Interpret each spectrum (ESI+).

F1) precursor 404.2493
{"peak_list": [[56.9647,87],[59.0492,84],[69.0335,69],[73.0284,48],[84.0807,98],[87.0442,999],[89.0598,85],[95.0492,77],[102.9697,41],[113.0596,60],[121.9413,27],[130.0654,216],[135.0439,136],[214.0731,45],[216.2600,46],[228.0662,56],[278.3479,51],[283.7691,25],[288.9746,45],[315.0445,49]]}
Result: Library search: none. Formula: undetermined. Small ions: 130.0654 C9H8N+, 113.0596 C6H9O2+, 95.0492 C6H7O+, 89.0598 C4H9O2+, 87.0442 C4H7O2+, 84.0807 C5H10N+, 69.0335 C4H5O+, 59.0492 C3H7O+. Often a marker: 130.0654 (indole methylene); isomers are possible. Collision energy 60.

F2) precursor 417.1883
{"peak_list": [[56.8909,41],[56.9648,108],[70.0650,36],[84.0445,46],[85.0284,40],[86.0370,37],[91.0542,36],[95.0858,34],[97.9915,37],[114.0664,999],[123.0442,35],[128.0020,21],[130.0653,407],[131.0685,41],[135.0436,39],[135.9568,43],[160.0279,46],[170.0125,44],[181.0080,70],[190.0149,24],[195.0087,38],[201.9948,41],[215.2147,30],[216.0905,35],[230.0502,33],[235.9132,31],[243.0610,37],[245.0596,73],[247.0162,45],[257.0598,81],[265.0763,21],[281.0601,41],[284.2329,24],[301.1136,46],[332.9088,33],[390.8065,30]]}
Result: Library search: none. Formula: undetermined. Small ions: 130.0653 C9H8N+, 114.0664 C4H8N3O+. Often a marker: 130.0653 (indole methylene); isomers are possible. Collision energy 60.

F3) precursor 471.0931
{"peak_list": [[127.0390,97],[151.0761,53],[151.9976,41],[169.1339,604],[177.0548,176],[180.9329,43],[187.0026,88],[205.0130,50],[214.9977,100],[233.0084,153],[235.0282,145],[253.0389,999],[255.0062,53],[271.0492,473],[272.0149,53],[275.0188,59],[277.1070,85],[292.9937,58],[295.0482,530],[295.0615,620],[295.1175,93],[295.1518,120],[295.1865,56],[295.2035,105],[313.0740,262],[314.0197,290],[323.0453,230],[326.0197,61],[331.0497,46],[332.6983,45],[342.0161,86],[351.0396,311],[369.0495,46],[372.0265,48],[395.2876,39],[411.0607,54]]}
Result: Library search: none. Tentative formulas, best first: C16H19N6O9S+ 0.21. Neutral losses: C6H8O6 to 295.0615. Small ions: 169.1339 C9H17N2O+, 127.0390 C6H7O3+. Collision energy 25.

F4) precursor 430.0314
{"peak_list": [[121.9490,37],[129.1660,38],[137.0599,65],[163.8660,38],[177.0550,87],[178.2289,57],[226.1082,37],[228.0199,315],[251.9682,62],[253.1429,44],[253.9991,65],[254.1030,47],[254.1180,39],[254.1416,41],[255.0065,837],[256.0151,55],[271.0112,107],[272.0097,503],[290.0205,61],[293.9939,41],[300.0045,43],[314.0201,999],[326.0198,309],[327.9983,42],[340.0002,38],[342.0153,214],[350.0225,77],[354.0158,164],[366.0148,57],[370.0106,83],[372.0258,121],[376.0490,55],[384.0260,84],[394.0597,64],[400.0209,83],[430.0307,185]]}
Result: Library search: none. Formula: undetermined. Small ions: 137.0599 C8H9O2+. Collision energy 25.

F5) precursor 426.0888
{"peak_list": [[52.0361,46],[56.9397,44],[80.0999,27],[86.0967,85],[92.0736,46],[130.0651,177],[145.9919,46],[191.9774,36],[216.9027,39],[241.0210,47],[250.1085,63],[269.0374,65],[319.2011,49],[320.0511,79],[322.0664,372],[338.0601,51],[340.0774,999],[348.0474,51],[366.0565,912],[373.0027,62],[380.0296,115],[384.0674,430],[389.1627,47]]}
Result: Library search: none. Formula: undetermined. Small ions: 130.0651 C9H8N+, 86.0967 C5H12N+. Often a marker: 130.0651 (indole methylene); isomers are possible. Collision energy 25.

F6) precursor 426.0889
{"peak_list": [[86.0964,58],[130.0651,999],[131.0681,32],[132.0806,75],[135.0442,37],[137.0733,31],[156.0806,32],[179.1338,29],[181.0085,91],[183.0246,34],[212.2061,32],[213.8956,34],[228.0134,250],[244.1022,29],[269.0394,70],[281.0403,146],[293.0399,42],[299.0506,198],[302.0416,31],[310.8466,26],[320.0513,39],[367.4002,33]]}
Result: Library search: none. Formula: undetermined. Small ions: 132.0806 C9H10N+, 130.0651 C9H8N+, 86.0964 C5H12N+. Often a marker: 130.0651 (indole methylene); isomers are possible. Collision energy 60.

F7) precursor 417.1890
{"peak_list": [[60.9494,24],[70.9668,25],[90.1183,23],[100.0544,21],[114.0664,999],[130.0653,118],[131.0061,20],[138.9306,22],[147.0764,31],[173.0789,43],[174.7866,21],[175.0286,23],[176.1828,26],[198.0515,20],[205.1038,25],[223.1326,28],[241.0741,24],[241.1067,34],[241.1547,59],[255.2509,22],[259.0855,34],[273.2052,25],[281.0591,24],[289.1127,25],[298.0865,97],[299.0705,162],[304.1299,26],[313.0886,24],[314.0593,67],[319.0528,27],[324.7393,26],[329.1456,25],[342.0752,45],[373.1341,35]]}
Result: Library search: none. Formula: undetermined. Small ions: 130.0653 C9H8N+, 114.0664 C4H8N3O+. Collision energy 25.

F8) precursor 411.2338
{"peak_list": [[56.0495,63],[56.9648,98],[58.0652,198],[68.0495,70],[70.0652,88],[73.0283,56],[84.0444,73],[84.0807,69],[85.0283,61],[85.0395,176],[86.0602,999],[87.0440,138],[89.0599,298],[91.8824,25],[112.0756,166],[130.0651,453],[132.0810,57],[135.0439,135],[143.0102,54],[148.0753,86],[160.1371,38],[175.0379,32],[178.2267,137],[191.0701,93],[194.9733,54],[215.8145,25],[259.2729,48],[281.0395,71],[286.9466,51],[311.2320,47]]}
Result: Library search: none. Tentative formulas, best first: C17H35N2O9+ 0.46. Small ions: 132.0810 C9H10N+, 130.0651 C9H8N+, 112.0756 C6H10NO+, 89.0599 C4H9O2+, 87.0440 C4H7O2+, 86.0602 C4H8NO+, 85.0395 C3H5N2O+, 85.0283 C4H5O2+, 84.0807 C5H10N+, 84.0444 C4H6NO+, 73.0283 C3H5O2+, 70.0652 C4H8N+, 68.0495 C4H6N+, 58.0652 C3H8N+, 56.0495 C3H6N+. Often a marker: 130.0651 (indole methylene), 89.0599 (polyethylene glycol unit); isomers are possible. Collision energy 60.

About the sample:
Organism listed for the study: Homo sapiens
Data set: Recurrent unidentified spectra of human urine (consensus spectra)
